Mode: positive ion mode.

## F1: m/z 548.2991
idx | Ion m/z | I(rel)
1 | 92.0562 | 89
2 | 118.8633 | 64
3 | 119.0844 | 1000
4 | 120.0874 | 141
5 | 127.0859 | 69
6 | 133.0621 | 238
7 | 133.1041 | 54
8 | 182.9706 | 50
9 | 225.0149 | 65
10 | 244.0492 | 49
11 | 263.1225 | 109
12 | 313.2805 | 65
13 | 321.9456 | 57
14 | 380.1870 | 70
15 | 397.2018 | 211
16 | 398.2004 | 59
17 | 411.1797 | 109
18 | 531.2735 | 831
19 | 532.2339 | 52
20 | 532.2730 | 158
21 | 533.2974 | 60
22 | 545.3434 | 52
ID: Tentative composition C33H42NO6+. A better scan would help confirm this. RT 10.6 min.
Annotated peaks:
  119.0844 = C9H11+
  411.1797 = C24H27O6+
  531.2735 = C33H39O6+ (loss of NH3)

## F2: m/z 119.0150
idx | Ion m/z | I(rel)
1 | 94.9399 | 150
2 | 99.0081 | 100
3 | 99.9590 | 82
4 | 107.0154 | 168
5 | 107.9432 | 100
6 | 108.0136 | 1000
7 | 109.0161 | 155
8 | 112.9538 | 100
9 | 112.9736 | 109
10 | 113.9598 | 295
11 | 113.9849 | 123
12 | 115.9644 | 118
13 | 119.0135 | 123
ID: Precursor loses HF to 99.0081. Small ions: 99.0081 C4H3O3+. RT 13.7 min.

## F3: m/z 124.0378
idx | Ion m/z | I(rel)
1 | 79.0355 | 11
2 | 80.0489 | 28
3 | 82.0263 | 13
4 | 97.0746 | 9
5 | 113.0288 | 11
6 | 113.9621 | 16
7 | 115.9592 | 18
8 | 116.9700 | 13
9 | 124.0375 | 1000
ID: Tentative composition C6H6NO2+. A better scan would help confirm this. RT 10.0 min.

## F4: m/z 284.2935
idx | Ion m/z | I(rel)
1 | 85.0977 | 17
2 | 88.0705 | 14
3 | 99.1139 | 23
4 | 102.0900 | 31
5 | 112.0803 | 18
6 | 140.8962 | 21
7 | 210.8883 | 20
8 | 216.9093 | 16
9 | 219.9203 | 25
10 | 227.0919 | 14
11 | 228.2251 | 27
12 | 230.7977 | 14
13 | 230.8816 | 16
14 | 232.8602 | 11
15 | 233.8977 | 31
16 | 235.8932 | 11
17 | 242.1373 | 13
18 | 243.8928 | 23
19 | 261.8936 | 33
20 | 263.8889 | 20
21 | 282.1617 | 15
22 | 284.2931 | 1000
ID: Tentative composition C18H38NO+. RT 11.0 min.

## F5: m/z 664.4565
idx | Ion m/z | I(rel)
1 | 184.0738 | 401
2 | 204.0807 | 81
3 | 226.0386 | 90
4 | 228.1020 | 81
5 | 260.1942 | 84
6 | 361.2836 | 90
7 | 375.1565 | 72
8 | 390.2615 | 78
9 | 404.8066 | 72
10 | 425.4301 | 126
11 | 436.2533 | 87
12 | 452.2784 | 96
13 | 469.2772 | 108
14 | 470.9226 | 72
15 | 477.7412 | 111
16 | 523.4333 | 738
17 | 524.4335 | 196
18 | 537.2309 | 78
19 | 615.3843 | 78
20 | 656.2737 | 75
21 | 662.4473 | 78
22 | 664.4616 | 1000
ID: Precursor loses C2H8NO4P to 523.4333. RT 10.0 min.

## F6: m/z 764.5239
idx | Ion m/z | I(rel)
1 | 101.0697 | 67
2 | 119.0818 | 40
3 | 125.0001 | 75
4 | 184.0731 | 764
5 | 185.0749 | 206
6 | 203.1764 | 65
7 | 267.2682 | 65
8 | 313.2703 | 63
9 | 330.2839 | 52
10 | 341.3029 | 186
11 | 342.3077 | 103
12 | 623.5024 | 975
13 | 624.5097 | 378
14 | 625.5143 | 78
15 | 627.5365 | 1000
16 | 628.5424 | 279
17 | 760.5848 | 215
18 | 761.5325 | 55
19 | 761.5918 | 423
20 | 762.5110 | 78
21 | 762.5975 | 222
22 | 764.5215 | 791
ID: The ion is C43H75NO8P+. RT 13.0 min.

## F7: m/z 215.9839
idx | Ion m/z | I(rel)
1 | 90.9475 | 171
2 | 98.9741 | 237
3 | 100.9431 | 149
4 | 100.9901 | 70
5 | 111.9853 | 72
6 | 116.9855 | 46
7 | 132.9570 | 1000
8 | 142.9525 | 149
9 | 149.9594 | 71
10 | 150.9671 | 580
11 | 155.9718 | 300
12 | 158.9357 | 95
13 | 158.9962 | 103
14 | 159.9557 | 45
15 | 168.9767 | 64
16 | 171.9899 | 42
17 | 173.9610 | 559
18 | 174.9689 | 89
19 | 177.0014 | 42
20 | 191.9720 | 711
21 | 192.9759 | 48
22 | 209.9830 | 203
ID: Reads as inorganic or metal-containing ion. RT 15.0 min.

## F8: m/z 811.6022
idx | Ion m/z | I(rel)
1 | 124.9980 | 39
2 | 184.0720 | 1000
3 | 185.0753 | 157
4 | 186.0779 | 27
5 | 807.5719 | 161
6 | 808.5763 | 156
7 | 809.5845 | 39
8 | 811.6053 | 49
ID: Likely the lipid PC 38:4 (C46H84NO8P, [M+H]+). The selected precursor is its M+1 isotope peak. RT 11.3 min.

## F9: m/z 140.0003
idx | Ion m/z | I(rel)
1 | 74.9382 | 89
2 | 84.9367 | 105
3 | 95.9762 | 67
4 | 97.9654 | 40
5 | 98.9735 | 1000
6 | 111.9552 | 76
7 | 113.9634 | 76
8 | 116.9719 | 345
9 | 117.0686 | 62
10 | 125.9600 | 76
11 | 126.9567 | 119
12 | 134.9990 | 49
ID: Reads as inorganic or metal-containing ion. A better scan would help confirm this. RT 13.4 min.

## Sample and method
Sample origin: Mus musculus
Instrument: maXis
Health: autism spectrum disorder model
Study: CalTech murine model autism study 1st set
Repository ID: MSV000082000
